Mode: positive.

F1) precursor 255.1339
55.0548: I = 95 (C4H7+)
81.0701: I = 143 (C6H9+)
83.0858: I = 155 (C6H11+)
84.0810: I = 946 (C5H10N+)
105.0336: I = 436 (C7H5O+)
109.0649: I = 161 (C7H9O+)
111.0806: I = 127 (C7H11O+)
130.0500: I = 132 (C5H8NO3+)
130.0864: I = 503 (C6H12NO2+)
166.0323: I = 101
192.1020: I = 1000 (C11H14NO2+ (loss of CH5NO2))
209.0965: I = 583
213.1235: I = 110 (C10H17N2O3+ (loss of C2H2O))
255.1343: I = 269 (precursor)
Annotation: C12H19N2O4+; most likely C12H18N2O4 as [M+H]+. No structure assigned. This scan alone may not settle the call. Observed at 1.9 min.
Candidates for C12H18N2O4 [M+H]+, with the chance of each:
CCC=CC=CC(=O)NC(CCC(N)=O)C(=O)O (in silico) 0.13
not listed 0.87

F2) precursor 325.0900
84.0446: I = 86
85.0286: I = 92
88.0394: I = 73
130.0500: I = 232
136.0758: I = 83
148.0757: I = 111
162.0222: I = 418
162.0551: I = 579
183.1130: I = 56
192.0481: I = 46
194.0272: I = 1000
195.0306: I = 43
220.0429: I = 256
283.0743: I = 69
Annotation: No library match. No confident formula. Small ions: 130.0500 C5H8NO3+, 88.0394 C3H6NO2+, 85.0286 C4H5O2+, 84.0446 C4H6NO+. Observed at 2.0 min.

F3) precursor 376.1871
95.0605: I = 344 (C5H7N2+)
112.0870: I = 229 (C5H10N3+)
165.0912: I = 23
226.1342: I = 87 (C14H16N3+)
244.1446: I = 1000 (C14H18N3O+)
245.1478: I = 61
376.1862: I = 134 (precursor)
Annotation: Ion formula probably C19H26N3O5+. Another ion of the same compound would help confirm this. Observed at 2.0 min.

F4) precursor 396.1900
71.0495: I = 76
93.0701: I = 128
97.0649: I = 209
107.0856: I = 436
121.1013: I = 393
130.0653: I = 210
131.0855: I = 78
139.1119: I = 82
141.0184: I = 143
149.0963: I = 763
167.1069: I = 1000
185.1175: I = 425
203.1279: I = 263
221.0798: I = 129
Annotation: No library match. No confident formula. Small ions: 149.0963 C10H13O+, 131.0855 C10H11+, 130.0653 C9H8N+, 121.1013 C9H13+, 107.0856 C8H11+, 93.0701 C7H9+, 71.0495 C4H7O+. Observed at 2.1 min.

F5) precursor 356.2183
95.0605: I = 306 (C5H7N2+)
112.0870: I = 216 (C5H10N3+)
206.1654: I = 78 (C12H20N3+)
224.1761: I = 1000 (C12H22N3O+)
225.1794: I = 58
356.2176: I = 133 (precursor)
Annotation: C17H30N3O5+; most likely C17H29N3O5 as [M+H]+. No structure assigned. Observed at 2.3 min.

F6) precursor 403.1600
85.0286: I = 61 (C4H5O2+)
99.0442: I = 277 (C5H7O2+)
133.1013: I = 90 (C10H13+)
141.0184: I = 70 (C6H5O4+)
149.0964: I = 156 (C10H13O+)
151.0756: I = 88 (C9H11O2+)
169.1225: I = 63 (C10H17O2+)
183.1382: I = 83 (C11H19O2+)
191.1069: I = 98 (C12H15O2+)
191.1432: I = 76 (C13H19O+)
209.1537: I = 121 (C13H21O2+)
227.1259: I = 1000 (C10H20NaO4+)
227.1622: I = 210 (C11H24NaO3+)
403.1575: I = 130 (precursor)
Annotation: Ion formula probably C16H28NaO10+. Observed at 2.4 min.

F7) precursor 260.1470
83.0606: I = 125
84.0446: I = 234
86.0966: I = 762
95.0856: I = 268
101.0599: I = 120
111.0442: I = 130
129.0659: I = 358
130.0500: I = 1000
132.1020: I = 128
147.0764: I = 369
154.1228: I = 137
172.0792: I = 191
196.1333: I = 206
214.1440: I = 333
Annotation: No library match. No confident formula. Small ions: 95.0856 C7H11+, 86.0966 C5H12N+, 83.0606 C4H7N2+. Observed at 2.5 min.

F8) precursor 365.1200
55.0548: I = 107 (C4H7+)
81.0702: I = 95 (C6H9+)
95.0857: I = 97 (C7H11+)
97.1014: I = 200 (C7H13+)
120.0116: I = 131 (C3H6NO2S+)
120.9955: I = 114 (C3H5O3S+)
122.0272: I = 290 (C3H8NO2S+)
125.0963: I = 154 (C8H13O+)
135.1171: I = 139 (C10H15+)
151.9837: I = 284 (C3H6NO2S2+)
153.1277: I = 324 (C10H17O+)
241.0314: I = 362 (C6H13N2O4S2+)
244.1005: I = 1000 (C11H18NO3S+)
246.1163: I = 156 (C11H20NO3S+)
Annotation: C14H25N2O5S2+; most likely C14H24N2O5S2 as [M+H]+. No structure assigned. Observed at 2.6 min.

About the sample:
Organism or sample type: Homo sapiens
Instrument: Q Exactive
Study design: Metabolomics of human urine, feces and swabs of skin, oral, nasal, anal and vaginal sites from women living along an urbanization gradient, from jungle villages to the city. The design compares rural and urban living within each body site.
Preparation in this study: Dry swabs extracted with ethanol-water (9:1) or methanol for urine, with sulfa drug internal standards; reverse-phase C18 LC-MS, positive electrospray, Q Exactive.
Clinical group: healthy
Material: urine
Method: C18 positive ESI, Q Exactive
Extract: methanol
Study: Amerindians UrbanizationGradient
Tags: feces, urine, skin, urban
Accession: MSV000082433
